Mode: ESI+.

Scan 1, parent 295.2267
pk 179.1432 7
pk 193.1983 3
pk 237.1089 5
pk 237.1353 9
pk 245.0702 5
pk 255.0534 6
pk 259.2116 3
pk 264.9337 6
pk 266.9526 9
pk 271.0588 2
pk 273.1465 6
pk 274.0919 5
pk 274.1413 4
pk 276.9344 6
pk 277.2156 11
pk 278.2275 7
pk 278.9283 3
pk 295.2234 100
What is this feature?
Tentative composition C18H31O3+. tR 364 s.

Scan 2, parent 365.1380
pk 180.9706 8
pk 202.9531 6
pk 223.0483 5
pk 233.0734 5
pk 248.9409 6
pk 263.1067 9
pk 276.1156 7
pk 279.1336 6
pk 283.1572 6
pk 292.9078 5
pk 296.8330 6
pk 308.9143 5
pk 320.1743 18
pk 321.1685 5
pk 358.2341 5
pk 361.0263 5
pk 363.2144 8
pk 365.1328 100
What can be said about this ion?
Tentative composition C20H22NaO5+. Another ion of the same compound would help confirm this. tR 364 s.

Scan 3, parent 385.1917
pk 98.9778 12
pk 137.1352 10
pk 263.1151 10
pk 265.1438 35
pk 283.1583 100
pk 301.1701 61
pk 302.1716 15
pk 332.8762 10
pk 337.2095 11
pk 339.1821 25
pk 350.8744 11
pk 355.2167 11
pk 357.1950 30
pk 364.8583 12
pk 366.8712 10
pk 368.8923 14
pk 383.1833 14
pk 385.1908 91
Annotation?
Mass differences fit CO to 357.1950. Tentative formulas, best first: C16H35O6P2+, score 0.09. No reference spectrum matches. tR 366 s.

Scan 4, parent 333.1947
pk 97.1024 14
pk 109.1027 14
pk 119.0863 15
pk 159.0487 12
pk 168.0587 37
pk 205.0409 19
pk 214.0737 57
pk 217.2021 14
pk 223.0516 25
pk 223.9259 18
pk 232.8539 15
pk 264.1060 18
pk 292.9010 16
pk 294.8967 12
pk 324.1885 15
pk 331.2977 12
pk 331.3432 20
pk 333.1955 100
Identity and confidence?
No formula scored well. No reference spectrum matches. tR 369 s.

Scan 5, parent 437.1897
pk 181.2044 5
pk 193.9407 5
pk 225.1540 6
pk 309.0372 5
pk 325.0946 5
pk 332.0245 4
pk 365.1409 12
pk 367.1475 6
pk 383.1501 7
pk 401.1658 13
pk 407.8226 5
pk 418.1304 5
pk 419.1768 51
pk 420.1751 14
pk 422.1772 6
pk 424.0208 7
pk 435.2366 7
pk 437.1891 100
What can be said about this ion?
Mass differences fit H2O to 419.1768, 2 H2O to 401.1658. Tentative formulas, best first: C16H29N4O10+, score 0.10. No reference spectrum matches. tR 370 s.

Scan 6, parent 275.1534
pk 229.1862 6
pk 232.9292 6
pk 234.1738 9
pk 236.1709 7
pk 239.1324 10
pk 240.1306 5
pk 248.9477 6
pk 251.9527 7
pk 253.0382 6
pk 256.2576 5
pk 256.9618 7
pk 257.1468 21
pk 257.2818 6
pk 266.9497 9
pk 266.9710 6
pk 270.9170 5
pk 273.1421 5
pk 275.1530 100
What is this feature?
Mass differences fit 2 H2O to 239.1324. No formula scored well. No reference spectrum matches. tR 375 s.

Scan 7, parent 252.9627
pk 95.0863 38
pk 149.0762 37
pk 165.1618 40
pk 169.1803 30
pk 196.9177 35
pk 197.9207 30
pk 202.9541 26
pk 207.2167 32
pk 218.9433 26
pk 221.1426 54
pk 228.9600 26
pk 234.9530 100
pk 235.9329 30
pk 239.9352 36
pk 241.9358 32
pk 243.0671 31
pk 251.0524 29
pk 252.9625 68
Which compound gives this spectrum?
Mass differences fit H2O to 234.9530. No formula scored well. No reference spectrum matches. tR 376 s.

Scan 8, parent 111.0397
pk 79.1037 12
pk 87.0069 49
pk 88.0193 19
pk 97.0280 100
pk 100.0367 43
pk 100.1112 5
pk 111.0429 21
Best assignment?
No formula scored well. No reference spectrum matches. tR 377 s.

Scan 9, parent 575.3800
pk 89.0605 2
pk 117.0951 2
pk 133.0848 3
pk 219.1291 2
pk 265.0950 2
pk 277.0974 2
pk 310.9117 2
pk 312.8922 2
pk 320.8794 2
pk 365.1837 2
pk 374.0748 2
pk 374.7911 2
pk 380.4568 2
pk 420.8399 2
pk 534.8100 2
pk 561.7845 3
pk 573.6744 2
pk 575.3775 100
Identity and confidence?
Tentative composition C28H56NaO10+. Another ion of the same compound would help confirm this. tR 379 s.

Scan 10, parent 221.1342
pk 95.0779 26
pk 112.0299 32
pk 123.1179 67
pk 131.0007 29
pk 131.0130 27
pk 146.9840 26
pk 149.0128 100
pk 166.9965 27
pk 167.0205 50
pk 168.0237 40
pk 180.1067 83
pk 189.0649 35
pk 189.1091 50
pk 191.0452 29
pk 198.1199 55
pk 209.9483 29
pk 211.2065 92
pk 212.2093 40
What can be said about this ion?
Mass differences fit CH4O to 189.1091. No formula scored well. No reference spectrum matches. tR 386 s.

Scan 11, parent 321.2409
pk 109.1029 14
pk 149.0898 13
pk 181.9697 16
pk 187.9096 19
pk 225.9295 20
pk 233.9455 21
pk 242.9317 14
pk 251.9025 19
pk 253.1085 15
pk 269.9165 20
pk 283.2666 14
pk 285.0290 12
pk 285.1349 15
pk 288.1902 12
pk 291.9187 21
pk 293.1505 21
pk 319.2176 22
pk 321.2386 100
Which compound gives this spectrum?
Tentative composition C18H34NaO3+. Another ion of the same compound would help confirm this. Some main peaks are unassigned, so the spectrum may be mixed. tR 389 s.

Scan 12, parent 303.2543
pk 83.0843 8 C6H11+
pk 95.0976 4
pk 109.1045 5
pk 110.1032 6
pk 111.1164 4
pk 112.1253 6
pk 113.0993 4
pk 123.1169 5 C9H15+
pk 137.1348 5
pk 193.1950 3
pk 211.2050 69 C14H27O+
pk 212.2097 7
pk 229.2175 5 C14H29O2+
pk 243.8988 3
pk 285.1633 4
pk 285.2422 100 C17H33O3+
pk 286.2439 28
pk 301.1725 18
What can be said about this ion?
A weak lead: MG 14:0, C17H34O4, [M+H]+. tR 391 s.

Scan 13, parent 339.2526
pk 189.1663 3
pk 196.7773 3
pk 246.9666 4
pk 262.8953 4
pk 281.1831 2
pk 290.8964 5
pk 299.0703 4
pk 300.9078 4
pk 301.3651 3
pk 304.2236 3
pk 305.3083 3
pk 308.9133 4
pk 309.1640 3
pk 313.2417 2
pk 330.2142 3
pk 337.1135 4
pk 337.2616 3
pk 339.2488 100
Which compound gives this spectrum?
Tentative composition C18H36NaO4+. Another ion of the same compound would help confirm this. tR 399 s.

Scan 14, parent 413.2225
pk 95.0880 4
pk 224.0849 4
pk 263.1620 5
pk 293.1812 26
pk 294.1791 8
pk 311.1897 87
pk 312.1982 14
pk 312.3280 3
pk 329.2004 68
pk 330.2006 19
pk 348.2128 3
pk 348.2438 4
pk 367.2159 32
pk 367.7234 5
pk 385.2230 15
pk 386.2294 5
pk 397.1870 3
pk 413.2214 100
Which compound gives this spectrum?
Mass differences fit CH2O2 to 367.2159. Tentative formulas, best first: C19H33N4O4S+, score 0.17. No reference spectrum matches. tR 405 s.

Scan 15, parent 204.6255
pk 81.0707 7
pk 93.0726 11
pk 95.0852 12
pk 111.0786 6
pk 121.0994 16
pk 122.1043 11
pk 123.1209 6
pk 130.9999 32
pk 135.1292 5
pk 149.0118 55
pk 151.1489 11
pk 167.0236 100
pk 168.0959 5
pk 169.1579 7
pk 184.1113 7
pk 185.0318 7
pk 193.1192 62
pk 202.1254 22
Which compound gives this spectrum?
No formula scored well. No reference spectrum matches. tR 407 s.

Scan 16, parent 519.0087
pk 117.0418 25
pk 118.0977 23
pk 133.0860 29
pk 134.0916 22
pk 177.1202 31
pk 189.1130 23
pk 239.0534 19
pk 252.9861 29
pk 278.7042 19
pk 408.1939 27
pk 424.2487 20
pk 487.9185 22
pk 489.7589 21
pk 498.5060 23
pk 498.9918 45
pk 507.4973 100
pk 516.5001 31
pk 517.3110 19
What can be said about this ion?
No formula scored well. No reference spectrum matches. tR 411 s.

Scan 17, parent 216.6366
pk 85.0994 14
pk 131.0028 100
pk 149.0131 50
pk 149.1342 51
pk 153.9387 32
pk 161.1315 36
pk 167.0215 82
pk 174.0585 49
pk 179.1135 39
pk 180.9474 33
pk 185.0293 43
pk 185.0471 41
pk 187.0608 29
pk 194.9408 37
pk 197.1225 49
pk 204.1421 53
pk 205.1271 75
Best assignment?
No formula scored well. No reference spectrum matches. tR 413 s.

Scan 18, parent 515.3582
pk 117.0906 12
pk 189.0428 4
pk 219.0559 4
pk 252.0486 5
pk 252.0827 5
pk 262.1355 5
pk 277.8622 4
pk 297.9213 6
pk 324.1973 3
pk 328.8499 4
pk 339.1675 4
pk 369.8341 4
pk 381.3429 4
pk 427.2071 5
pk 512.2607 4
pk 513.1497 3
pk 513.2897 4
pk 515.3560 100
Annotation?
Tentative composition C26H52NaO8+. Another ion of the same compound would help confirm this. tR 416 s.

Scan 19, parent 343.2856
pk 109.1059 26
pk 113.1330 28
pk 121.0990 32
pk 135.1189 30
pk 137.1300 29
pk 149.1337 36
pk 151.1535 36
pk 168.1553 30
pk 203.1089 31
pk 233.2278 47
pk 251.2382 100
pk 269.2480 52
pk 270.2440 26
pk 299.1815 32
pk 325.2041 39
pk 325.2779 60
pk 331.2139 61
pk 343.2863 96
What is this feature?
A weak lead: MG 17:1, C20H38O4, [M+H]+. Some main peaks are unassigned, so the spectrum may be mixed. tR 421 s.

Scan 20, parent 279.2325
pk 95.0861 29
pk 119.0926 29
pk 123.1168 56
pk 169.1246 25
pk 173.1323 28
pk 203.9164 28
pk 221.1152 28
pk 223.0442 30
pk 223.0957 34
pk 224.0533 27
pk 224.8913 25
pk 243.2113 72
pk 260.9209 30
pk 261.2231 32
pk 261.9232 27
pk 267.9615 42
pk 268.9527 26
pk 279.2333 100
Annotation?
Tentative composition C18H31O2+. Some main peaks are unassigned, so the spectrum may be mixed. tR 422 s.

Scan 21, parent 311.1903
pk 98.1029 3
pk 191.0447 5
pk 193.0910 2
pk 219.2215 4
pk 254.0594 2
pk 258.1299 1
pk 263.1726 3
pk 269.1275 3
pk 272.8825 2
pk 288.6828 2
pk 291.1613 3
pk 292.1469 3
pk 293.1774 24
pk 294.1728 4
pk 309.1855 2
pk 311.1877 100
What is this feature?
Mass differences fit H2O to 293.1774. Tentative formulas, best first: C16H28N2O2P+, score 0.12. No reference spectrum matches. tR 430 s.

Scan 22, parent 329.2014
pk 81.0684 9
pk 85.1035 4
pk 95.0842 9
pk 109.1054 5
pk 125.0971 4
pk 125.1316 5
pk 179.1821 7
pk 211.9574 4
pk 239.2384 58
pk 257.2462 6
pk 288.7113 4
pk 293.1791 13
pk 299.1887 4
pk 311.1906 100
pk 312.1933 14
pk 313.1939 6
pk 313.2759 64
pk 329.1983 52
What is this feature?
Mass differences fit H2O to 311.1906, 2 H2O to 293.1791. No formula scored well. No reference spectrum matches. tR 431 s.

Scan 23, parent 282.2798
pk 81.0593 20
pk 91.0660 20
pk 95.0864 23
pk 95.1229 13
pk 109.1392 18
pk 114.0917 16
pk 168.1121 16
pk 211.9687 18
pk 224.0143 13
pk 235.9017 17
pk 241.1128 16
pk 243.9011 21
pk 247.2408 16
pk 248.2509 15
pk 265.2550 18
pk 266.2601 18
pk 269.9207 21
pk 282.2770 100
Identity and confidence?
Tentative composition C18H36NO+. tR 435 s.

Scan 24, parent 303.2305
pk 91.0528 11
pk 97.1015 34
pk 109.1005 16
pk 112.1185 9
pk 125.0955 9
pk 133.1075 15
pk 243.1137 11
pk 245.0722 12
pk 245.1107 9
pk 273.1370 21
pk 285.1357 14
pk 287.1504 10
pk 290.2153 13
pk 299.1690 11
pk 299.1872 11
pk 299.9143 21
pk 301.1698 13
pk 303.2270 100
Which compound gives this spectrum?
The ion is C18H32NaO2+. Another ion of the same compound would help confirm this. tR 439 s.

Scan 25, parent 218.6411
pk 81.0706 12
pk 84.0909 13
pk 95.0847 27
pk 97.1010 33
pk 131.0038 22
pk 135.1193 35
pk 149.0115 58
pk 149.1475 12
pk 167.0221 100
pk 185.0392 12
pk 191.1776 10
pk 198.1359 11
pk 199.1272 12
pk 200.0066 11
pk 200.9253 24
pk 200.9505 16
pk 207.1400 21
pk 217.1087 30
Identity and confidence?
No formula scored well. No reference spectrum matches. tR 443 s.

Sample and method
Organism or sample type: Homo sapiens
Acquired on: maXis
Method: C18 reverse phase, ESI positive, maXis
Clinical group: healthy
Extract: ethanol-water 1:1
Material: facial skin swab
Title: Shiseido skin samples
Keywords: skin, beauty products
